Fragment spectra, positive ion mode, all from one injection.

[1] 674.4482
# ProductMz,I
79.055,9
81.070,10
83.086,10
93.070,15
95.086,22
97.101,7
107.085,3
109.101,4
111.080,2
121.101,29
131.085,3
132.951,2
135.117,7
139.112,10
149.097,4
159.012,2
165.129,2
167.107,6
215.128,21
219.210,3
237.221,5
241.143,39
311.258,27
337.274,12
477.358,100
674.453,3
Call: Ranked ion formulas (unconfirmed): C35H64NO11+ 0.74. If right, neutral C35H60O11, [M+NH4]+. Under C35H64NO11+: assigned ions: 477.358 C29H49O5+, 337.274 C21H37O3+, 311.258 C19H35O3+, 241.143 C13H21O4+, 237.221 C16H29O+, 215.128 C11H19O4+, 167.107 C10H15O2+, 139.112 C9H15O+, 135.117 C10H15+, 121.101 C9H13+, 97.101 C7H13+, 95.086 C7H11+, 93.070 C7H9+, 83.086 C6H11+, 81.070 C6H9+, 79.055 C6H7+. It comes off at 6.2 min.

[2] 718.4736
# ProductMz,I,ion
81.034,7,C5H5O+
81.070,22,C6H9+
83.086,11,C6H11+
85.029,15,C4H5O2+
85.101,8,C6H13+
91.054,7,C7H7+
95.086,19,C7H11+
97.101,9,C7H13+
107.050,8,C7H7O+
109.101,15,C8H13+
119.085,9,C9H11+
121.101,19,C9H13+
123.117,11,C9H15+
131.086,7,C10H11+
145.101,7,C11H13+
147.117,27,C11H15+
165.127,10,C11H17O+
191.108,13,C12H15O2+
265.143,11,C15H21O4+
267.159,52,C15H23O4+
283.154,11,C15H23O5+
285.170,41,C15H25O5+
311.259,100,C19H35O3+
313.274,85,C19H37O3+
503.373,10,
509.439,7,
518.130,7,
521.384,88,C31H53O6+
Call: Tentative composition C37H68NO12+. Estimated probability 0.60. It comes off at 6.2 min.

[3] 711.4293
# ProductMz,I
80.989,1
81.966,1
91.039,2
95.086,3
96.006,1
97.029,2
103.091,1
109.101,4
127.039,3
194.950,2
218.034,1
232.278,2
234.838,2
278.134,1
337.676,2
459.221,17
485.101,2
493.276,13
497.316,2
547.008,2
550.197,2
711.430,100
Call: Fragments with one fitting formula: 127.039 C6H7O3+, 109.101 C8H13+, 97.029 C5H5O2+, 95.086 C7H11+, 91.039 C3H7O3+. It comes off at 6.2 min.

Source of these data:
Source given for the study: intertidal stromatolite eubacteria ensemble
Acquired on: Q Exactive
Preparation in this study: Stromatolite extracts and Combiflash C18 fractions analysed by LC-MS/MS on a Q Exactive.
Setting: intertidal pool
Study: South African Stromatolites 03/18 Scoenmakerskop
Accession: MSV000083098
